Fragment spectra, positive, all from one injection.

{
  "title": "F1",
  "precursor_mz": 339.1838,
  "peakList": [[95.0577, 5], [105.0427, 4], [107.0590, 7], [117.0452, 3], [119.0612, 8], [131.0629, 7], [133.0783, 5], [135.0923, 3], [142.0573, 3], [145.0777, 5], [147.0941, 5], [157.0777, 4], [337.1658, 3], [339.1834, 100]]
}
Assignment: Small ions: 135.0923 C8H11N2+, 117.0452 C7H5N2+. Retention time: 5.5 min.

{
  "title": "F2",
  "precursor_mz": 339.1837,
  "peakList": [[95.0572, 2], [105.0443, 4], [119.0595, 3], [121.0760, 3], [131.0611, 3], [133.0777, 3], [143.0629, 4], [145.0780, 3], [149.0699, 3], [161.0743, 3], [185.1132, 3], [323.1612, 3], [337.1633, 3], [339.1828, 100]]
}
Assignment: Small ions: 105.0443 C6H5N2+. Retention time: 5.5 min.

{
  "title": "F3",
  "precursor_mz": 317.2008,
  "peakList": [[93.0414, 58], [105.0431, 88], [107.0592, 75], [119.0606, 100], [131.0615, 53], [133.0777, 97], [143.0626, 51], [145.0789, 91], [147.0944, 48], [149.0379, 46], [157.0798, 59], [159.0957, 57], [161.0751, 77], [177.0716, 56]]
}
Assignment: Small ions: 119.0606 C7H7N2+. Retention time: 5.5 min.

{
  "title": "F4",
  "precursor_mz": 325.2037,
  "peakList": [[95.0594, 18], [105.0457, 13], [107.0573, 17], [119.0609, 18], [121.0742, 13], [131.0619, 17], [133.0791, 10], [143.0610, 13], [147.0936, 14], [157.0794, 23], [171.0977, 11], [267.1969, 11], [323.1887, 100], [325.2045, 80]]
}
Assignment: Small ions: 119.0609 C7H7N2+. Retention time: 5.5 min.

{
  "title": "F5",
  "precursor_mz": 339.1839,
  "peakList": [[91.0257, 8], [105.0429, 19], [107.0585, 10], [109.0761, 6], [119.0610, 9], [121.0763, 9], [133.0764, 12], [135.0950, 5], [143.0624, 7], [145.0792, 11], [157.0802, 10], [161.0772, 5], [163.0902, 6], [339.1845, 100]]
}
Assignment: Small ions: 119.0610 C7H7N2+, 109.0761 C6H9N2+. Retention time: 5.5 min.

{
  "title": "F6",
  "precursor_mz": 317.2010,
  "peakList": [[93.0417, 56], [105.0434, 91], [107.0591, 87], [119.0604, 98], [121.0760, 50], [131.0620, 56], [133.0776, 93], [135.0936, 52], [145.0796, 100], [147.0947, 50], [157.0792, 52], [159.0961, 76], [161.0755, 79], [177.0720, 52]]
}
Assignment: Small ions: 119.0604 C7H7N2+. Retention time: 5.5 min.

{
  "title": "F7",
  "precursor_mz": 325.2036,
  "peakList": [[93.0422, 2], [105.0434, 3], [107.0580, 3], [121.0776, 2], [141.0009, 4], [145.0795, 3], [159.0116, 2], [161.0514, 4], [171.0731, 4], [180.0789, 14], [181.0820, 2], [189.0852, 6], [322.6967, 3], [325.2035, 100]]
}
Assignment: Unassigned. Retention time: 5.6 min.

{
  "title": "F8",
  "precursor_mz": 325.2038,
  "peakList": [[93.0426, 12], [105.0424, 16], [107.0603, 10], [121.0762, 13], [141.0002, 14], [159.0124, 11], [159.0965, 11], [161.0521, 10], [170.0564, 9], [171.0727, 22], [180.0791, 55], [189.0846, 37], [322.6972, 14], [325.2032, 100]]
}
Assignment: Small ions: 107.0603 C6H7N2+. Retention time: 5.6 min.

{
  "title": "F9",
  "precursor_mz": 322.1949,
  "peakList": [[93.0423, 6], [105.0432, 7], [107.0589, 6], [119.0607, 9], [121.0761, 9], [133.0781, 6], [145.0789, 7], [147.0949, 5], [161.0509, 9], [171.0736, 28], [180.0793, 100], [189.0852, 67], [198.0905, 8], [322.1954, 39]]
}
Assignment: Small ions: 119.0607 C7H7N2+. Retention time: 5.7 min.

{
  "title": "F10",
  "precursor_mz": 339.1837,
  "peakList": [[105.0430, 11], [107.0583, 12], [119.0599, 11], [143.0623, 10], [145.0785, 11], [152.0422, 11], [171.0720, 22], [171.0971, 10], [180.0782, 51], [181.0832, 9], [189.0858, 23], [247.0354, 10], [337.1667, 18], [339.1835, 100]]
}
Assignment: Small ions: 119.0599 C7H7N2+. Retention time: 5.7 min.

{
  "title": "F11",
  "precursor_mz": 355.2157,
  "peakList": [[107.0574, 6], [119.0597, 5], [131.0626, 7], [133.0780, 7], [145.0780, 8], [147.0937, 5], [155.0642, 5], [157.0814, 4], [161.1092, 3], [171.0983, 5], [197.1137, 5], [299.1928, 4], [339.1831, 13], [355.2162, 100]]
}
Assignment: No confident match or formula. Retention time: 5.7 min.

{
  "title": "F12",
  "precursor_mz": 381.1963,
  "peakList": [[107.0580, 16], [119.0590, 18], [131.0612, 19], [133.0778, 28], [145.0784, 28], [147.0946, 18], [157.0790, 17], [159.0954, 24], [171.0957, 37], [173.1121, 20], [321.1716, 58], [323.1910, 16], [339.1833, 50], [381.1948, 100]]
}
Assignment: No annotation. Retention time: 5.7 min.

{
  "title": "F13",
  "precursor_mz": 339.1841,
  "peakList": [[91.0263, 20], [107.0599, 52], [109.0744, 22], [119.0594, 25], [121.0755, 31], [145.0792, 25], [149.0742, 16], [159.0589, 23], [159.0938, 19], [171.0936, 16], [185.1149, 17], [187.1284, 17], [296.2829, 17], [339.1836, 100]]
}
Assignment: Small ions: 107.0599 C6H7N2+. Retention time: 5.8 min.

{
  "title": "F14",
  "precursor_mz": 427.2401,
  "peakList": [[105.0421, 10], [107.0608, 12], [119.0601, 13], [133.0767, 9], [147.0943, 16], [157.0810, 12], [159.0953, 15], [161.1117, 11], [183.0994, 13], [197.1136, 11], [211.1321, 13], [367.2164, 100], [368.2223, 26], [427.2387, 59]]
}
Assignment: Small ions: 119.0601 C7H7N2+, 107.0608 C6H7N2+. Retention time: 5.8 min.

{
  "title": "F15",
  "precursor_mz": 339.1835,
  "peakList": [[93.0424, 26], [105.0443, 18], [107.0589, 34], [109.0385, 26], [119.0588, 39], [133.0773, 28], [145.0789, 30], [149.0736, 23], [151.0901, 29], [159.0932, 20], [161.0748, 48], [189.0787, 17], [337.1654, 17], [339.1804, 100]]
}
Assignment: Small ions: 105.0443 C6H5N2+. Retention time: 5.8 min.

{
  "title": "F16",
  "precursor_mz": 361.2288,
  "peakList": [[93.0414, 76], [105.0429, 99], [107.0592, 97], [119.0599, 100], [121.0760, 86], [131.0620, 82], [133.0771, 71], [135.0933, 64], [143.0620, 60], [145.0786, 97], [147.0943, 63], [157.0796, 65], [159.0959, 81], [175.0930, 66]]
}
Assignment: Small ions: 119.0599 C7H7N2+. Retention time: 5.8 min.

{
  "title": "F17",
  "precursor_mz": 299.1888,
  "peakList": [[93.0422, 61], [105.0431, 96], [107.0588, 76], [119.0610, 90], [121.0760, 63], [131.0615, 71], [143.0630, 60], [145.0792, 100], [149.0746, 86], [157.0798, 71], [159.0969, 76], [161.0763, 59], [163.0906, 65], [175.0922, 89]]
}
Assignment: No confident match or formula. Retention time: 5.9 min.

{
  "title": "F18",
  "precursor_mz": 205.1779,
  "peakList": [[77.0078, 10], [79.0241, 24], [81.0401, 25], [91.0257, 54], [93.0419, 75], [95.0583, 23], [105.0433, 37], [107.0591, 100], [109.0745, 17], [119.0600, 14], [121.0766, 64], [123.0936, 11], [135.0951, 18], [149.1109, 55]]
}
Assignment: No annotation. Retention time: 6.0 min.

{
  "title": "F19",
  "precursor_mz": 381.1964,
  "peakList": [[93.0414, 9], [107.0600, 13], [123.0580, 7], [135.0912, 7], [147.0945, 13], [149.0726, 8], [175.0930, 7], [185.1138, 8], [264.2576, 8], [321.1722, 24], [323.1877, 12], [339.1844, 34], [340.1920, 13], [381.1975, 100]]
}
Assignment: Precursor loses C2H2O to 339.1844. Small ions: 135.0912 C8H11N2+, 107.0600 C6H7N2+. Retention time: 6.0 min.

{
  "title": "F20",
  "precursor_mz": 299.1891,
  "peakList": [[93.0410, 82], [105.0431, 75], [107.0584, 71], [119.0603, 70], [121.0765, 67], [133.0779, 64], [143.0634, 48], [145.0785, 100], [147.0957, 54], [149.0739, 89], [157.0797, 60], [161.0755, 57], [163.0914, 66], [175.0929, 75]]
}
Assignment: Not annotated. Retention time: 6.0 min.

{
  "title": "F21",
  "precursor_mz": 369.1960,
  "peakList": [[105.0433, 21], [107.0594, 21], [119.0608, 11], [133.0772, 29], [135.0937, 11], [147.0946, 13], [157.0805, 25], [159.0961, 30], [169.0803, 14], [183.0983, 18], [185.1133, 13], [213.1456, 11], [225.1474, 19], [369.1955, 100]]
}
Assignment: Small ions: 119.0608 C7H7N2+. Retention time: 6.0 min.

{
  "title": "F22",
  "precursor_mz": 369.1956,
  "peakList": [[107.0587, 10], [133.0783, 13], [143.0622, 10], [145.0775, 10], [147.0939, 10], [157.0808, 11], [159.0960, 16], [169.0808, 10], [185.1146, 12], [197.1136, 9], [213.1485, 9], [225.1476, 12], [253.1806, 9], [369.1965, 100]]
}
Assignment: Unknown. Retention time: 6.0 min.

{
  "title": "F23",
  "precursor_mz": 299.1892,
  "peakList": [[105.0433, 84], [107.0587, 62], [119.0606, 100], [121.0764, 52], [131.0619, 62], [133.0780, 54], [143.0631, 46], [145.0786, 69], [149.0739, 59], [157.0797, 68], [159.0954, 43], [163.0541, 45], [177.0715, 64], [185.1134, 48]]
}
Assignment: Not annotated. Retention time: 6.0 min.

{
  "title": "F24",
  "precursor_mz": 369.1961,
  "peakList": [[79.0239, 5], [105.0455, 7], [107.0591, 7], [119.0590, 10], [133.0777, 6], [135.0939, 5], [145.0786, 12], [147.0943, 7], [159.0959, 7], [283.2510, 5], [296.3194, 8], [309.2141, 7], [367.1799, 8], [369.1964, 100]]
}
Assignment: No confident match or formula. Retention time: 6.0 min.

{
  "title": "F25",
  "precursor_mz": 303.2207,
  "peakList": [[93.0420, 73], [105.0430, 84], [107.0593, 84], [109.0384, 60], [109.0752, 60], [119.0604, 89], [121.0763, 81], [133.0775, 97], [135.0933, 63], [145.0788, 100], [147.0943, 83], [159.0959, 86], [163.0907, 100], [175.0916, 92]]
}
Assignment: No annotation. Retention time: 6.1 min.

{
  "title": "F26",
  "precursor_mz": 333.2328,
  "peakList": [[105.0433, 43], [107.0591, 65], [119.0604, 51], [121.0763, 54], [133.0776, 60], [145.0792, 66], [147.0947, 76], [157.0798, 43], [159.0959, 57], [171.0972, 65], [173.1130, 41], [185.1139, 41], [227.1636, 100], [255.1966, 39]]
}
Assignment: Small ions: 119.0604 C7H7N2+. Retention time: 6.1 min.

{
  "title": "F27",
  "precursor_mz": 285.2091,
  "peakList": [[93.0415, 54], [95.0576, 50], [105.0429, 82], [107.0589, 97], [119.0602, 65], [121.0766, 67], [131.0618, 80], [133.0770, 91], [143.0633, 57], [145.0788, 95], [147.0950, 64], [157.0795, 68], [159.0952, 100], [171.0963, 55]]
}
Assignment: Small ions: 119.0602 C7H7N2+. Retention time: 6.1 min.

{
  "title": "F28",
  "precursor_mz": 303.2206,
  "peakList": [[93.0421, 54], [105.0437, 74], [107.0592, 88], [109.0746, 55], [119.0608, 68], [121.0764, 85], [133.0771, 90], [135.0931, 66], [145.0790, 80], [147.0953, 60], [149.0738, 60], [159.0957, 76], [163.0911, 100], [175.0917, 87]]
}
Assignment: Not annotated. Retention time: 6.2 min.

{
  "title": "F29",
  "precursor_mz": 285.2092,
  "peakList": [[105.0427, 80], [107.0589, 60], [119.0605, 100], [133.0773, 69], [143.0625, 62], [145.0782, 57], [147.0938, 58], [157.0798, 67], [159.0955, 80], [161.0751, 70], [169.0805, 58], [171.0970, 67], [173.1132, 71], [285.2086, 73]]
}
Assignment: Small ions: 119.0605 C7H7N2+. Retention time: 6.2 min.

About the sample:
Species: Sarcophyton glaucum
MS platform: maXis
Run details: latitude and longitude as deposited: 7.70 N, 134.56 E; genotype: clade D; method: C18 reverse phase, ESI positive, maXis; material: soft coral tissue, dried; extract: dichloromethane-methanol (1:1)
Project: Sarcophyton coral samples from Palau
Accession: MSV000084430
